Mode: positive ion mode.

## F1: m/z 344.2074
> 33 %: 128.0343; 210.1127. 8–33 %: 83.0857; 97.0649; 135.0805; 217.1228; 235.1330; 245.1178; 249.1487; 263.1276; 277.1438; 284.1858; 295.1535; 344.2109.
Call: Fragments with one fitting formula: 135.0805 C9H11O+, 128.0343 C5H6NO3+, 97.0649 C6H9O+, 83.0857 C6H11+. Eluted at 524 s.

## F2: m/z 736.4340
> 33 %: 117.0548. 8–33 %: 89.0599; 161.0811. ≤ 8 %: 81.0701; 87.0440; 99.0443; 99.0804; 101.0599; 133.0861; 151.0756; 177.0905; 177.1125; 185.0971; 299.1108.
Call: Fragments with one fitting formula: 161.0811 C7H13O4+, 133.0861 C6H13O3+, 117.0548 C5H9O3+, 99.0804 C6H11O+, 89.0599 C4H9O2+. Eluted at 430 s.

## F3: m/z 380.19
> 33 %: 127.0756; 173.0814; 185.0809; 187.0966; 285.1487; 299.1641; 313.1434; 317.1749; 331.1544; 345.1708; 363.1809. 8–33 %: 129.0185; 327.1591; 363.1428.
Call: Fragments with one fitting formula: 173.0814 C8H13O4+, 129.0185 C5H5O4+, 127.0756 C7H11O2+. Eluted at 457 s.

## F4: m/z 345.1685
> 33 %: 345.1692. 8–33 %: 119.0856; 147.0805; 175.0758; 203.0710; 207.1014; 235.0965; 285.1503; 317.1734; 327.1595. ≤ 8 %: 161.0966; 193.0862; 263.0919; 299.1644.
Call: Fragments with one fitting formula: 119.0856 C9H11+. Eluted at 408 s.

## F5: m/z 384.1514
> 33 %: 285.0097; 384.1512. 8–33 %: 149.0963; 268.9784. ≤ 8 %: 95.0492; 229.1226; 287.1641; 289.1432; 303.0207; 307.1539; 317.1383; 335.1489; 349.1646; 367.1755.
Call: Reads as siloxane background ion. Eluted at 497 s.

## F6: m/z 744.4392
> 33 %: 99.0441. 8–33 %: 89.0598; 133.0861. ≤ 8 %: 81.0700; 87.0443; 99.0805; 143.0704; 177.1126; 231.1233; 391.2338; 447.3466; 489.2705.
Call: Fragments with one fitting formula: 133.0861 C6H13O3+, 99.0441 C5H7O2+, 89.0598 C4H9O2+. Eluted at 504 s.

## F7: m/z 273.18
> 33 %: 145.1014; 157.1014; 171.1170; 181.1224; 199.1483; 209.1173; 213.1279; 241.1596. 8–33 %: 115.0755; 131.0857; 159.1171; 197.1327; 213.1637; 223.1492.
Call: Fragments with one fitting formula: 115.0755 C6H11O2+. Eluted at 538 s.

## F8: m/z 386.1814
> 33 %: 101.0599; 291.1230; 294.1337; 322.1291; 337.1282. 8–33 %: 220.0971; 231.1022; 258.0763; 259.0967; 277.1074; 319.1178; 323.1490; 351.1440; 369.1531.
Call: Fragments with one fitting formula: 101.0599 C5H9O2+. Eluted at 421 s.

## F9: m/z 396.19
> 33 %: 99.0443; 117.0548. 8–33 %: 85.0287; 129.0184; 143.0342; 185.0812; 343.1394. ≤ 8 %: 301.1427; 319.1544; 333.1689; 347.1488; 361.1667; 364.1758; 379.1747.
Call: Fragments with one fitting formula: 143.0342 C6H7O4+, 129.0184 C5H5O4+, 117.0548 C5H9O3+, 99.0443 C5H7O2+, 85.0287 C4H5O2+. Eluted at 408 s.

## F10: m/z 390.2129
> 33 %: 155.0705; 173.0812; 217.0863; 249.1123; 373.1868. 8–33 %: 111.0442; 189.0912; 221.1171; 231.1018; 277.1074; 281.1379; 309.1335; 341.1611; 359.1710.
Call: Fragments with one fitting formula: 173.0812 C8H13O4+, 155.0705 C8H11O3+, 111.0442 C6H7O2+. Eluted at 523 s.

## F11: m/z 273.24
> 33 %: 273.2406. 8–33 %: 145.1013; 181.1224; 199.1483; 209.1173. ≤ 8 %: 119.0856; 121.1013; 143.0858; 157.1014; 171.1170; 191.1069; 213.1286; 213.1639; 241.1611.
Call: Unassigned. Eluted at 537 s.

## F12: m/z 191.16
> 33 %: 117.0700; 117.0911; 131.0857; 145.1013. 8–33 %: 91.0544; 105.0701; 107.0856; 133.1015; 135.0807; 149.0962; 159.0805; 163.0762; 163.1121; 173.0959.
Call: No confident match or formula. Eluted at 405 s.

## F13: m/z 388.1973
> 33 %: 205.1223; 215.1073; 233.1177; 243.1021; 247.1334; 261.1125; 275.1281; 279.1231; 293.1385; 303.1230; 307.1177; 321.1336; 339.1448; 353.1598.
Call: Unassigned. Eluted at 409 s.

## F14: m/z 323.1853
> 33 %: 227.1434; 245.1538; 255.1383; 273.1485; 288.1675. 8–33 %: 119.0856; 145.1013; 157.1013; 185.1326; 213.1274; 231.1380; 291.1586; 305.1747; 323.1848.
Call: Fragments with one fitting formula: 157.1013 C12H13+, 145.1013 C11H13+, 119.0856 C9H11+. Eluted at 509 s.

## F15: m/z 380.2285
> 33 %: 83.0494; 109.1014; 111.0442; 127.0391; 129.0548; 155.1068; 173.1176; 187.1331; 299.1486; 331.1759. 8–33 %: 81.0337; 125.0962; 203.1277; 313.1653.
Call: Fragments with one fitting formula: 173.1176 C9H17O3+, 155.1068 C9H15O2+, 129.0548 C6H9O3+, 127.0391 C6H7O3+, 125.0962 C8H13O+, 111.0442 C6H7O2+, 109.1014 C8H13+, 83.0494 C5H7O+. Eluted at 399 s.

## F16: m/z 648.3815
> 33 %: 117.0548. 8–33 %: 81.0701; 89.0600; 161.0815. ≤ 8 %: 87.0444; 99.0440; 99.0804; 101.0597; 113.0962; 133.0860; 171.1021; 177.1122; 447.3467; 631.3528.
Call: Fragments with one fitting formula: 171.1021 C9H15O3+, 161.0815 C7H13O4+, 133.0860 C6H13O3+, 117.0548 C5H9O3+, 99.0804 C6H11O+, 89.0600 C4H9O2+, 81.0701 C6H9+. Eluted at 422 s.

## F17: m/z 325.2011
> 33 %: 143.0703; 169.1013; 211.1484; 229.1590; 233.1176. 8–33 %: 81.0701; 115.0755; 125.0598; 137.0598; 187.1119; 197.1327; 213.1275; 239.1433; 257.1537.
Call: Fragments with one fitting formula: 143.0703 C7H11O3+, 137.0598 C8H9O2+, 125.0598 C7H9O2+, 115.0755 C6H11O2+, 81.0701 C6H9+. Eluted at 465 s.

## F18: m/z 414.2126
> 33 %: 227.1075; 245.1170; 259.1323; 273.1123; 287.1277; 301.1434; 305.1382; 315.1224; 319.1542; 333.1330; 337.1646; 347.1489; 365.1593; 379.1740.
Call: Unknown. Eluted at 499 s.

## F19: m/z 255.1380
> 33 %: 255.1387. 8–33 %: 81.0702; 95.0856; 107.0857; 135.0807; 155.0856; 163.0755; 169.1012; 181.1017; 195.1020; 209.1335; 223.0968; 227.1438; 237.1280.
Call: Fragments with one fitting formula: 169.1012 C13H13+, 155.0856 C12H11+, 135.0807 C9H11O+, 107.0857 C8H11+, 95.0856 C7H11+, 81.0702 C6H9+. Eluted at 487 s.

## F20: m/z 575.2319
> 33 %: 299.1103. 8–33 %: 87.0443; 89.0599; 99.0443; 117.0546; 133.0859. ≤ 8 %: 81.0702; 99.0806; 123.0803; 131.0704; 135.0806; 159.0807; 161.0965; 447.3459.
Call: Fragments with one fitting formula: 133.0859 C6H13O3+, 131.0704 C6H11O3+, 123.0803 C8H11O+, 117.0546 C5H9O3+, 99.0443 C5H7O2+, 89.0599 C4H9O2+, 87.0443 C4H7O2+, 81.0702 C6H9+. Eluted at 432 s.

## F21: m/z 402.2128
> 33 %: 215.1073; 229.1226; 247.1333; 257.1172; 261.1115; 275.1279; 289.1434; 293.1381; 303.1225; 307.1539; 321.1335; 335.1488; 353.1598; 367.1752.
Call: Unknown. Eluted at 464 s.

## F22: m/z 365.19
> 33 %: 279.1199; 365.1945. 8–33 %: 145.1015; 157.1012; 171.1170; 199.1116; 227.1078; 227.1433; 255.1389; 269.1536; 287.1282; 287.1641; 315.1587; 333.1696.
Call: Reads as calcium adduct ion (CaC13H33N4O3S+). Eluted at 491 s.

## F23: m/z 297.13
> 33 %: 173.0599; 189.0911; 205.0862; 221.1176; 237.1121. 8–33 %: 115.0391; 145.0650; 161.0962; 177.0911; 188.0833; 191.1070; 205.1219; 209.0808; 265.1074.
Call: Fragments with one fitting formula: 115.0391 C5H7O3+. Eluted at 524 s.

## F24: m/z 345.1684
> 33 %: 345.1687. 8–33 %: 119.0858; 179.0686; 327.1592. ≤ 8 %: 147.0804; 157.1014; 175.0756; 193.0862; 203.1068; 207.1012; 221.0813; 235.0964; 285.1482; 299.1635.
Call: Fragments with one fitting formula: 157.1014 C12H13+, 119.0858 C9H11+. Eluted at 455 s.

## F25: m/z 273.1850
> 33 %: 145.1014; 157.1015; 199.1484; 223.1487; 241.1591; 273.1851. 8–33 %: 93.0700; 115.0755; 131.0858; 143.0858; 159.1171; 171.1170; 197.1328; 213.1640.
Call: Fragments with one fitting formula: 171.1170 C13H15+, 159.1171 C12H15+, 157.1015 C12H13+, 145.1014 C11H13+, 143.0858 C11H11+, 131.0858 C10H11+, 115.0755 C6H11O2+, 93.0700 C7H9+. Eluted at 452 s.

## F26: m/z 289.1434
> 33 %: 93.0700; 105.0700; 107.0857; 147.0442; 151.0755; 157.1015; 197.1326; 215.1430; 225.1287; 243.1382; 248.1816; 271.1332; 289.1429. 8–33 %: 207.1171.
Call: Fragments with one fitting formula: 157.1015 C12H13+, 151.0755 C9H11O2+, 107.0857 C8H11+, 105.0700 C8H9+, 93.0700 C7H9+. Eluted at 508 s.

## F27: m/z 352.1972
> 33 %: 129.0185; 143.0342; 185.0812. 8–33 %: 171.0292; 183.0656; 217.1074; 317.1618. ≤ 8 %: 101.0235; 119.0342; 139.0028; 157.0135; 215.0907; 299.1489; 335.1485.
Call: Fragments with one fitting formula: 143.0342 C6H7O4+, 129.0185 C5H5O4+, 101.0235 C4H5O3+. Eluted at 414 s.

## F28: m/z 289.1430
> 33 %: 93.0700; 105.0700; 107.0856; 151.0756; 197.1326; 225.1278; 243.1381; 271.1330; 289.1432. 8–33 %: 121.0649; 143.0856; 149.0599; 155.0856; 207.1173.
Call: Fragments with one fitting formula: 155.0856 C12H11+, 151.0756 C9H11O2+, 143.0856 C11H11+, 121.0649 C8H9O+, 107.0856 C8H11+, 105.0700 C8H9+, 93.0700 C7H9+. Eluted at 468 s.

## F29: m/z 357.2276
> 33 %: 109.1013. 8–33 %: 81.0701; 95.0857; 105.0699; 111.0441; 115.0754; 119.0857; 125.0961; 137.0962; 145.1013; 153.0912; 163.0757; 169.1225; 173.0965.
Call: Fragments with one fitting formula: 169.1225 C10H17O2+, 153.0912 C9H13O2+, 137.0962 C9H13O+, 125.0961 C8H13O+, 119.0857 C9H11+, 115.0754 C6H11O2+, 109.1013 C8H13+, 95.0857 C7H11+. Eluted at 527 s.

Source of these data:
Source given for the study: environmental samples
Instrument: Q Exactive
Extract: solid-phase extraction (PPL)
Setting: coral reef, Moorea
Material: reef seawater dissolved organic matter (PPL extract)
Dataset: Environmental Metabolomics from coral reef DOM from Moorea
